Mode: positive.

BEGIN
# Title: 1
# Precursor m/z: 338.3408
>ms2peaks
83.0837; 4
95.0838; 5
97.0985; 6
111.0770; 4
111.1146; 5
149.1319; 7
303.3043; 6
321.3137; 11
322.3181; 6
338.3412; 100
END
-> The ion is C22H44NO+. Possibly formed in the source. Retention time: 694 s.

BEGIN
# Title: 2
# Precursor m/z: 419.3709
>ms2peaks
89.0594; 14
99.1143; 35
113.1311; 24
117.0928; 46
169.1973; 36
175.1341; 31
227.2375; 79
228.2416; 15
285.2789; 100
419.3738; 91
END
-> By mass alone: 113.1311 C8H17+, 89.0594 C4H9O2+. Retention time: 648 s.

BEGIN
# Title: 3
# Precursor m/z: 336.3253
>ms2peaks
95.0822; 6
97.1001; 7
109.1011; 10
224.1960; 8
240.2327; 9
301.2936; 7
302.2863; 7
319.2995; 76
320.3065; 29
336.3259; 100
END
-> By mass alone: 109.1011 C8H13+, 97.1001 C7H13+. Retention time: 662 s.

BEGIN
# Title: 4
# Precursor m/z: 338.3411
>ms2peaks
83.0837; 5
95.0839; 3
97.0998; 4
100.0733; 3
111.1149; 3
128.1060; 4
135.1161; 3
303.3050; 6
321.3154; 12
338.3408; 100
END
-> The ion is C22H44NO+. This scan alone may not settle the call. Retention time: 701 s.

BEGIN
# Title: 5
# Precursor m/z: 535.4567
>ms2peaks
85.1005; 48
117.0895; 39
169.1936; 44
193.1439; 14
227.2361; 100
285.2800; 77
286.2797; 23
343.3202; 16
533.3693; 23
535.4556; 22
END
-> By mass alone: 169.1936 C12H25+, 85.1005 C6H13+. Retention time: 686 s.

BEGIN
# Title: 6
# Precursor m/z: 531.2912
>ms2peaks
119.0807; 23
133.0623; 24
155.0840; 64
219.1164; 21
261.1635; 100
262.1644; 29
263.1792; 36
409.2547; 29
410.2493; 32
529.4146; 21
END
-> By mass alone: 155.0840 C12H11+, 119.0807 C4H11N2O2+. Retention time: 658 s.

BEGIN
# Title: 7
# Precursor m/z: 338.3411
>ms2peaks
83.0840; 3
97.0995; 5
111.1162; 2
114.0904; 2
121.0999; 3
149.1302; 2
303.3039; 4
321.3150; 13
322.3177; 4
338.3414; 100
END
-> By mass alone: 121.0999 C9H13+, 114.0904 C6H12NO+, 111.1162 C8H15+. Retention time: 704 s.

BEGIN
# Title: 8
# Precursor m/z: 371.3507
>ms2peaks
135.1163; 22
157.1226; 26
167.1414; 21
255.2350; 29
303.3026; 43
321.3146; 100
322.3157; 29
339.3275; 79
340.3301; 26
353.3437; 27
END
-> Tentative composition C23H47O3+. This scan alone may not settle the call. Retention time: 699 s.

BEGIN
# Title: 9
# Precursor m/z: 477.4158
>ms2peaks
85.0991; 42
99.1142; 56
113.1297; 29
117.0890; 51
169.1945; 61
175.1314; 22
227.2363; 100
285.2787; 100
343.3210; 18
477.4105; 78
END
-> By mass alone: 169.1945 C12H25+. Retention time: 668 s.

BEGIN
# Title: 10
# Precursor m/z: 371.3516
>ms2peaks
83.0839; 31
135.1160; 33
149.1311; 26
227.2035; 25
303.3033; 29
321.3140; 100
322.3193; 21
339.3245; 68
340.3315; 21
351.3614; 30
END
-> Tentative composition C23H47O3+. Retention time: 703 s.

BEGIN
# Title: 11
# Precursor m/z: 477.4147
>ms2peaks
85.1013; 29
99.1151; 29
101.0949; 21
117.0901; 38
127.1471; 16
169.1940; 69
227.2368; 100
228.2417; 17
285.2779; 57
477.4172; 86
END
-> By mass alone: 169.1940 C12H25+, 127.1471 C9H19+, 117.0901 C6H13O2+, 85.1013 C6H13+. Retention time: 669 s.

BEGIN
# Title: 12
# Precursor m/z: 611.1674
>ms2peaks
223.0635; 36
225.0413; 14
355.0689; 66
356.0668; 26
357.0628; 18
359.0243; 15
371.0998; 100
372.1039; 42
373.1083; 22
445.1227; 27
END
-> Likely siloxane background ion. This scan alone may not settle the call. Retention time: 672 s.

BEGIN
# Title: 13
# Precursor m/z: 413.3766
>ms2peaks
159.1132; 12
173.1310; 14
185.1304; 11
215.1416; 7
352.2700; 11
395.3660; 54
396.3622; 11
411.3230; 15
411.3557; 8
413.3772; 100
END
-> The ion is C29H49O+. Retention time: 651 s.

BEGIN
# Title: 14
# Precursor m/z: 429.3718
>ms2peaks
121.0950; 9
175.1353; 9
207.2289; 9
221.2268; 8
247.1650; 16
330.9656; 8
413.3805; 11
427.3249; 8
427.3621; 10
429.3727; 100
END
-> Unknown. Retention time: 691 s.

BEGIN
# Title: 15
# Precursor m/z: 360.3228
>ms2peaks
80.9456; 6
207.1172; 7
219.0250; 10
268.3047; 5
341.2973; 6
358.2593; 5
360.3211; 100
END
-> The ion is C22H43NNaO+. This ion alone may not settle the call. Retention time: 698 s.

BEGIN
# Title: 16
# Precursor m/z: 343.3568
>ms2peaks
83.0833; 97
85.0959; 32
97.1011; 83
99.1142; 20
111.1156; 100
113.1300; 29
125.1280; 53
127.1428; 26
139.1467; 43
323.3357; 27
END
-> By mass alone: 139.1467 C10H19+, 111.1156 C8H15+, 97.1011 C7H13+. Retention time: 661 s.

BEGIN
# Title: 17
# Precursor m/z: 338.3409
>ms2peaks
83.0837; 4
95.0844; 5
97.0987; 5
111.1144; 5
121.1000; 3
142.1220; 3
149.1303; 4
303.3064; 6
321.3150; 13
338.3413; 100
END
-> The ion is C22H44NO+. Retention time: 702 s.

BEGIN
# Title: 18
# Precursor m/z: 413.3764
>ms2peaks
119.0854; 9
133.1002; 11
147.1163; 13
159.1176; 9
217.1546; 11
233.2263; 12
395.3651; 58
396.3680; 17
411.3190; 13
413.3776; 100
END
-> Mass differences fit H2O to 395.3651. Formula candidates: C29H49O+ 0.61. If C29H49O+: peaks explained: 395.3651 C29H47+, 147.1163 C11H15+, 133.1002 C10H13+, 119.0854 C9H11+. Retention time: 650 s.

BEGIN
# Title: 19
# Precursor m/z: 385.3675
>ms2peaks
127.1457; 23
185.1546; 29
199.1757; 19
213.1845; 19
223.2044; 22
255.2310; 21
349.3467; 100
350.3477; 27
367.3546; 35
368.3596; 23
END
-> Tentative composition C24H49O3+. Retention time: 677 s.

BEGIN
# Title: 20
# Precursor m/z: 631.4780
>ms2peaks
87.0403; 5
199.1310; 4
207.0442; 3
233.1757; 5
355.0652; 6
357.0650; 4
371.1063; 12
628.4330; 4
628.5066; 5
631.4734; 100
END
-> Not annotated. Retention time: 669 s.

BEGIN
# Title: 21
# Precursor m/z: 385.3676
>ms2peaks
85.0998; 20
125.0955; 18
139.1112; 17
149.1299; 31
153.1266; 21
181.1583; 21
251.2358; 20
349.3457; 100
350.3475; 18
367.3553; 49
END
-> Ion C24H49O3+, likely [M+H]+ of C24H48O3; structure open. Retention time: 674 s.

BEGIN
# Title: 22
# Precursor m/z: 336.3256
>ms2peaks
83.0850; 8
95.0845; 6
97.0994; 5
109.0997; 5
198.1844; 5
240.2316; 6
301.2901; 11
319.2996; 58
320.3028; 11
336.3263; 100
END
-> By mass alone: 109.0997 C8H13+, 95.0845 C7H11+, 83.0850 C6H11+. Retention time: 661 s.

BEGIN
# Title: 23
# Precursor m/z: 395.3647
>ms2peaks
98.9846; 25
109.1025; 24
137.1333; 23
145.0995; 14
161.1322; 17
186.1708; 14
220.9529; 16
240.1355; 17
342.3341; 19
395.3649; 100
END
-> Tentative composition C29H47+. This ion alone may not settle the call. Retention time: 651 s.

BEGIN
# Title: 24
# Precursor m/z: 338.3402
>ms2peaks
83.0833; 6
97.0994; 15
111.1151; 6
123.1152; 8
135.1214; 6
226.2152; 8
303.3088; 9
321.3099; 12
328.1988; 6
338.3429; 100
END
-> No annotation. Retention time: 693 s.

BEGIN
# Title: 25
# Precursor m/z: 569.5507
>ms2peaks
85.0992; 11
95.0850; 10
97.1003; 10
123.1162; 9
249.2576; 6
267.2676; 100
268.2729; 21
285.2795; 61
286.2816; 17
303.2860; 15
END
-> Tentative composition C36H73O4+. This scan alone may not settle the call. Retention time: 673 s.

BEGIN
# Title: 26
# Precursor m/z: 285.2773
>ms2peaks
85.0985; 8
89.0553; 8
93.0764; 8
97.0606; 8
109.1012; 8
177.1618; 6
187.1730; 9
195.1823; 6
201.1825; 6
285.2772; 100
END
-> Tentative composition C18H37O2+. Retention time: 672 s.

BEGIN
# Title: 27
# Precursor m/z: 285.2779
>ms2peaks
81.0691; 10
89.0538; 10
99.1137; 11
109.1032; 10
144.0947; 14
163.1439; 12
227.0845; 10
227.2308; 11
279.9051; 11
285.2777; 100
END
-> The ion is C18H37O2+. This scan alone may not settle the call. Retention time: 675 s.

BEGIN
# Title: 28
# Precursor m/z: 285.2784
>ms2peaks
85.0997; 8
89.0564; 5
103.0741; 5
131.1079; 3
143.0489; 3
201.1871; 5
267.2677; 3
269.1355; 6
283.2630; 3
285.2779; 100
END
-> A weak lead: FA 18:0, C18H36O2, [M+H]+. Retention time: 674 s.

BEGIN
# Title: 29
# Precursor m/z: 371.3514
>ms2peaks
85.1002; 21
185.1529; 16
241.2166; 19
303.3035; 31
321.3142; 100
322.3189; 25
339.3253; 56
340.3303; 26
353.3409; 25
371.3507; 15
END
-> Tentative composition C23H47O3+. This scan alone may not settle the call. Retention time: 701 s.
Assigned peaks: 371.3507 = precursor; 321.3142 = C22H41O+ (loss of CH6O2); 303.3035 = C22H39+ (loss of CH8O3); 185.1529 = C11H21O2+; 85.1002 = C6H13+

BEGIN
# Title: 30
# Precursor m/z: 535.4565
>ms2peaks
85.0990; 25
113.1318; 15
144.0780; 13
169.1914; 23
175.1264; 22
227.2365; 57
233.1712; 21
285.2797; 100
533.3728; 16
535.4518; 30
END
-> By mass alone: 113.1318 C8H17+. Retention time: 687 s.

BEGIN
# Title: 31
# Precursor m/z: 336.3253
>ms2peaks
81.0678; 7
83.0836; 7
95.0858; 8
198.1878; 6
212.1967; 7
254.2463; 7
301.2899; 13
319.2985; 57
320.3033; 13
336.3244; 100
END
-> A weak lead: FA 22:2 amide, C22H41NO, [M+H]+. Retention time: 660 s.
Assigned peaks: 336.3244 = precursor; 319.2985 = C22H39O+ (loss of NH3); 254.2463 = C16H32NO+ (loss of C6H10); 95.0858 = C7H11+

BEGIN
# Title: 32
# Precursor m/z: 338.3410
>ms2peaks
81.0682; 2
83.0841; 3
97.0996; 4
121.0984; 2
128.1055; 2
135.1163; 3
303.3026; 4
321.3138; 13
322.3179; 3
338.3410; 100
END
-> Ion C22H44NO+, likely [M+H]+ of C22H43NO; structure open. This scan alone may not settle the call. Retention time: 700 s.
Assigned peaks: 338.3410 = precursor; 321.3138 = C22H41O+ (loss of NH3); 303.3026 = C22H39+ (loss of H2O + NH3); 135.1163 = C10H15+; 128.1055 = C7H14NO+; 97.0996 = C7H13+; 83.0841 = C6H11+

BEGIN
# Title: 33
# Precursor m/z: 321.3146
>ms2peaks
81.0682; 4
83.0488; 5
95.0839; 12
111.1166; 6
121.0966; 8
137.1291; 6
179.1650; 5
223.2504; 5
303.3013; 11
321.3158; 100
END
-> By mass alone: 121.0966 C4H13N2O2+, 111.1166 C8H15+, 83.0488 C5H7O+. Retention time: 698 s.

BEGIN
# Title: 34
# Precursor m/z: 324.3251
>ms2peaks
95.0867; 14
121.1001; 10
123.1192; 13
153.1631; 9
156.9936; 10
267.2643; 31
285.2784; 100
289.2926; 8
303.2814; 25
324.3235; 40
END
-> By mass alone: 153.1631 C11H21+, 121.1001 C9H13+. Retention time: 675 s.

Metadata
Study organism: Sediment community
Acquired on: maXis
Material: sediment extract
Extract: methanol
Method: maXis
Data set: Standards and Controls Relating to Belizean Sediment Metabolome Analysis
